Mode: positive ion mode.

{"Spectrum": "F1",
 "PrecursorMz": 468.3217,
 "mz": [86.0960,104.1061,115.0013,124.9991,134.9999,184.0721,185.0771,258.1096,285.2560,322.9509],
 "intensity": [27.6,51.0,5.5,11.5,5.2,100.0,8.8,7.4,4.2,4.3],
 "ann": ["C5H12N+","C5H14NO+","","C2H6O4P+","","","","","C21H33+",""]}
Result: Ion formula probably C23H51NO4PS+. Likely class: Organonitrogen compounds. Confidence 0.74. Retention time: 5.9 min.
Chance of each structure: 0.18 CCCCCCCCCCCCCCCCSCCOP(=O)([O-])OCC[N+](C)(C)C as [M+H]+; 0.06 CCCCCCCCCCCCCCCSCCCOP(=O)(O)OCC[N+](C)(C)C as [M+H]+; 0.76 other

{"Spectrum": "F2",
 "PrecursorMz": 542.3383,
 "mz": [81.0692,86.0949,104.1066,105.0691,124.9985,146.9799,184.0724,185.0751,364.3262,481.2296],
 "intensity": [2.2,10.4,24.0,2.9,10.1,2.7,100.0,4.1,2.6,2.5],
 "ann": ["","C5H12N+","C5H14NO+","","C2H6O4P+","","","","",""]}
Result: A weak lead: LPC 17:0;O2, C25H52NO9P, [M+H]+. Confidence 0.69. Retention time: 6.0 min.

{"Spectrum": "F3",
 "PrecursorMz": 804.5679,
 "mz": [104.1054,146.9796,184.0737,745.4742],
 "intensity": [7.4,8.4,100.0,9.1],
 "ann": ["C5H14NO+","","",""]}
Result: A weak lead: PS 37:1, C43H82NO10P, [M+H]+. Confidence 0.51. Retention time: 7.0 min.

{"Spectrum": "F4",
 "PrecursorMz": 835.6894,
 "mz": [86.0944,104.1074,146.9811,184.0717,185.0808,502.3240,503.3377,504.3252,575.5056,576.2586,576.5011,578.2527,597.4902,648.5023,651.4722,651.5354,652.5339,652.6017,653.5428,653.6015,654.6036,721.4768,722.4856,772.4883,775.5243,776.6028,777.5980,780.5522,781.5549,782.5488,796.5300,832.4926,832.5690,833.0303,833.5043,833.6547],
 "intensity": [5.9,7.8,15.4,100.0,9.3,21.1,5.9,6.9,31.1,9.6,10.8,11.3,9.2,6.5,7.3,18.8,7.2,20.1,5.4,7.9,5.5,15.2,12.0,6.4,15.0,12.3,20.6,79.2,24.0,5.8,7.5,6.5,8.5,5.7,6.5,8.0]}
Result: Ion formula probably C46H96N2O8P+. Retention time: 7.9 min.

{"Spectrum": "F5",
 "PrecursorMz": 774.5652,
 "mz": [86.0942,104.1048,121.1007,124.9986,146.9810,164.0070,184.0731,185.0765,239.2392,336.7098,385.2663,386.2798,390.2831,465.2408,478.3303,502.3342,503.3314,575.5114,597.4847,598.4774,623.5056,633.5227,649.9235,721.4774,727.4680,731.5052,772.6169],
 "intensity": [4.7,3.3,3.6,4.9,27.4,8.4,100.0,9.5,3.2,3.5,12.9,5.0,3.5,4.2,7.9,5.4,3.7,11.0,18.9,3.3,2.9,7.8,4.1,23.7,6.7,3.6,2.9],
 "ann": ["","","","C2H6O4P+","","","","","","","","","","","C24H49NO6P+","","","","","","","","","","","",""]}
Result: Ion formula probably C42H81NO9P+. This scan alone may not settle the call. Confidence 0.74. Retention time: 8.0 min.

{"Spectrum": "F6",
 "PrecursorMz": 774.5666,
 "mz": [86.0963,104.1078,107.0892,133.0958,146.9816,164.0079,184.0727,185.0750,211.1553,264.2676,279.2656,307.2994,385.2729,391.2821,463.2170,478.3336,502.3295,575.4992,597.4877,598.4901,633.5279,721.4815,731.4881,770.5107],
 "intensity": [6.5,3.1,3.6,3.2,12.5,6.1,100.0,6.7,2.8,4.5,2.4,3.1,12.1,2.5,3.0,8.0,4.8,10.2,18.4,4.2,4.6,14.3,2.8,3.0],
 "ann": ["C5H12N+","","","","","","","","","C18H34N+","","","","","","","C26H49NO6P+","","","","","","",""]}
Result: Ion formula probably C42H81NO9P+. This scan alone may not settle the call. Confidence 0.73. Retention time: 8.0 min.

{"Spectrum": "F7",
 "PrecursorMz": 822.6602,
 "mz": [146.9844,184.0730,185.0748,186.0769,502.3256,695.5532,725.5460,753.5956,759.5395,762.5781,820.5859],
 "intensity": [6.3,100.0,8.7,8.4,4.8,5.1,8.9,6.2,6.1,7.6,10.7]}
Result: A weak lead: SM 43:5;O2, C48H89N2O6P, [M+H]+. The selected precursor is its M+1 isotope peak. Confidence 0.55. Retention time: 8.2 min.

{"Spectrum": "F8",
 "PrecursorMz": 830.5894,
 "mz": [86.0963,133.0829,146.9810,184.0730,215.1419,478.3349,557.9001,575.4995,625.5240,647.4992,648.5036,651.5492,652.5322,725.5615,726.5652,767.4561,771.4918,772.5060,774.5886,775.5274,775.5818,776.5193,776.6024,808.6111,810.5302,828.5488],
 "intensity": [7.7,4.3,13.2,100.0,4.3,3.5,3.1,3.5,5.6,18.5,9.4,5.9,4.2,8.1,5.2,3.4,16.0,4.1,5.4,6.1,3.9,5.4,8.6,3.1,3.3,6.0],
 "ann": ["C5H12N+","","","","C15H19O+","","","","","","","","","","","","","C41H75NO10P+","","","","","","","",""]}
Result: Ion formula probably C45H85NO10P+. Retention time: 8.2 min.

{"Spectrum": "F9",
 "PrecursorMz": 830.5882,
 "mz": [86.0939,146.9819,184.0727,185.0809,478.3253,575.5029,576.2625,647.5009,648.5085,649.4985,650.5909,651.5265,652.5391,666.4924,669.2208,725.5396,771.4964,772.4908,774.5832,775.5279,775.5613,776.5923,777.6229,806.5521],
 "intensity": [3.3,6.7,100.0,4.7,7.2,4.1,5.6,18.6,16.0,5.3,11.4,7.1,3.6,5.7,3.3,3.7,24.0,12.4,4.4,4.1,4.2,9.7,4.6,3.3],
 "ann": ["","","","C9H13O4+","C24H49NO6P+","C37H67O4+","","","","","","","","","","","","","","","","","",""]}
Result: Ion formula probably C45H85NO10P+. Retention time: 8.2 min.

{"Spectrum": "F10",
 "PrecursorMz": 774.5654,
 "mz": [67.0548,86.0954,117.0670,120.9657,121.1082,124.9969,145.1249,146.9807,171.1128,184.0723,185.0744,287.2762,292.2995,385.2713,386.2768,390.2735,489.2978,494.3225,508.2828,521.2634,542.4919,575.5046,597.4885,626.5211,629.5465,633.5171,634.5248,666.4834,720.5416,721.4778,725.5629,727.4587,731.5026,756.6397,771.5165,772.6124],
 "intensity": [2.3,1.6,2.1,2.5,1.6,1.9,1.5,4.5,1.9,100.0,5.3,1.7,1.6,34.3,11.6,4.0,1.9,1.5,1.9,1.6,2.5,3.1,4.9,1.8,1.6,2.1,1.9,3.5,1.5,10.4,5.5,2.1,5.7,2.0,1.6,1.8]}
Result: A weak lead: PC 34:2;O, C42H80NO9P, [M+H]+. This scan alone may not settle the call. Confidence 0.62. Retention time: 8.3 min.

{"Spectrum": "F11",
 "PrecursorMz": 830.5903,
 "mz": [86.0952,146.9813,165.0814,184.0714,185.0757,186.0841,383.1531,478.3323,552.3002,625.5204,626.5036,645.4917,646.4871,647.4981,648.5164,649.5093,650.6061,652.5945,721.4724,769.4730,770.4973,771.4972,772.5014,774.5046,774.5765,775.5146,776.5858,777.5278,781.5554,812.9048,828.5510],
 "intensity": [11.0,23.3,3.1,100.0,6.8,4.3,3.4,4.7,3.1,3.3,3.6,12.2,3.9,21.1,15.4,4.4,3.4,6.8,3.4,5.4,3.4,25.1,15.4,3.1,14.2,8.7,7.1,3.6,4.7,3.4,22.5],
 "ann": ["C5H12N+","","","","","","","","","","","","","","","","","","","","","","","","","","C42H83NO9P+","","","",""]}
Result: Ion formula probably C45H85NO10P+. Retention time: 8.3 min.

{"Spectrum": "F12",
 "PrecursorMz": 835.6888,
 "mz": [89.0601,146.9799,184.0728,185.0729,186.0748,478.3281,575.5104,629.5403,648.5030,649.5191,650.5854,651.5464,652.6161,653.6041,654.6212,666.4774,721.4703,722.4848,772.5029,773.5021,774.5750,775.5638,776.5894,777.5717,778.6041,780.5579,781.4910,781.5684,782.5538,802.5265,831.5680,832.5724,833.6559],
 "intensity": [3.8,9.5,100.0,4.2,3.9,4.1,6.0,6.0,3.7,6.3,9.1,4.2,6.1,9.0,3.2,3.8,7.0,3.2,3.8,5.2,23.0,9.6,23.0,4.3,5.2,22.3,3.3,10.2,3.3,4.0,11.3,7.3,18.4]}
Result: Ion C46H96N2O8P+, likely [M+NH4]+ of C46H92NO8P; structure open. Retention time: 8.4 min.

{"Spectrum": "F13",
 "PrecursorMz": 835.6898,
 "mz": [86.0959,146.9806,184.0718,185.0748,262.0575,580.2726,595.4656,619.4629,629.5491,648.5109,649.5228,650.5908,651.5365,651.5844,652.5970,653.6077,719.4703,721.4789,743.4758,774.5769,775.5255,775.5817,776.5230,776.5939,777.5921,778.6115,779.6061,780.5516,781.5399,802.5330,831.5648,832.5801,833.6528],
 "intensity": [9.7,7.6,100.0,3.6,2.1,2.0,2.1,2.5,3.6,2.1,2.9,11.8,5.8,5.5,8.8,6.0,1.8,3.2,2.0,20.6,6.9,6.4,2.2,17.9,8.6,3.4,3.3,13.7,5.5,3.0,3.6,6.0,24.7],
 "ann": ["C5H12N+","","","","","","","","","","","C37H81NO5P+","","","C44H78NO2+","","","","","","","","","","","","","","","","","",""]}
Result: Ion formula probably C46H96N2O8P+. Confidence 0.80. Retention time: 8.6 min.

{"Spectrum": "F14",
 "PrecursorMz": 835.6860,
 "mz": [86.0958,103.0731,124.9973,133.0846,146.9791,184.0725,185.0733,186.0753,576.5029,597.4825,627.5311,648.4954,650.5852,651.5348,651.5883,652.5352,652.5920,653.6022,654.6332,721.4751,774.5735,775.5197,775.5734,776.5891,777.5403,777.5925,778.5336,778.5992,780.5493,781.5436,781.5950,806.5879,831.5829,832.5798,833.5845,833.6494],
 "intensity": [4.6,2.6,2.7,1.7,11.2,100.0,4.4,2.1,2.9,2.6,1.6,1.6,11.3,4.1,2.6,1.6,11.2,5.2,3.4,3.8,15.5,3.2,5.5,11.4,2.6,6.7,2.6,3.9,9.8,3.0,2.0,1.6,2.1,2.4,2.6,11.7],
 "ann": ["C5H12N+","","","","","","","","","","","","C37H81NO5P+","C36H76O7P+","","","","","","","","","","","","","","","","","","","","","",""]}
Result: Ion formula probably C46H96N2O8P+. This scan alone may not settle the call. Confidence 0.78. Retention time: 8.6 min.

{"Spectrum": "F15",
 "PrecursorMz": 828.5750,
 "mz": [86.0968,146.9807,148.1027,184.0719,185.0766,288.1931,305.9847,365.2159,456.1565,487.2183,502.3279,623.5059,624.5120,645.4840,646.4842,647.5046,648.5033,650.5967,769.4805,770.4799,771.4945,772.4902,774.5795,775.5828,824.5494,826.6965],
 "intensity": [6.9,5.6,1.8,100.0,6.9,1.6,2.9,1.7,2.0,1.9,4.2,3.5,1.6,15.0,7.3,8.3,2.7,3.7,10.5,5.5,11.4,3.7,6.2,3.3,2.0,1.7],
 "ann": ["C5H12N+","","","","","","","","","","C26H49NO6P+","","","","","","","","","","","","","","",""]}
Result: Ion formula probably C45H83NO10P+. Confidence 0.51. Retention time: 8.7 min.

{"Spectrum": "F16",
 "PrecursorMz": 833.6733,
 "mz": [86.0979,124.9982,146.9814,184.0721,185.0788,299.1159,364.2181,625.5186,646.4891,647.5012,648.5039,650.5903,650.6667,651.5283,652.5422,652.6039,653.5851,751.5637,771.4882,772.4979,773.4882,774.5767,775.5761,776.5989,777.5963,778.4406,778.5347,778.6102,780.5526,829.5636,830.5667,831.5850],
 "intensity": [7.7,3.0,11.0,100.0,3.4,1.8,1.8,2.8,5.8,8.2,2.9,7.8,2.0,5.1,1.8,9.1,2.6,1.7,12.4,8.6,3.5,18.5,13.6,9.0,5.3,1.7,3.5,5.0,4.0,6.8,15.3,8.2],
 "ann": ["C5H12N+","","","","","","","","","C36H72O7P+","","","","C36H76O7P+","","C44H78NO2+","","","","","","","","","","","","","","","",""]}
Result: Ion C46H94N2O8P+, likely [M+NH4]+ of C46H90NO8P; structure open. Confidence 0.70. Retention time: 8.7 min.

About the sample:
Species: Homo sapiens
Mass spectrometer: maXis
Preparation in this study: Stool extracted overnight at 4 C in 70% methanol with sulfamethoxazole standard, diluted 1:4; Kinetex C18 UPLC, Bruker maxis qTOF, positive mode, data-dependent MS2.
Sample metadata: material: blood serum; clinical group: inflammatory bowel disease
Data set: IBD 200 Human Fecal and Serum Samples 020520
Tags: human, fecal, IBD
Repository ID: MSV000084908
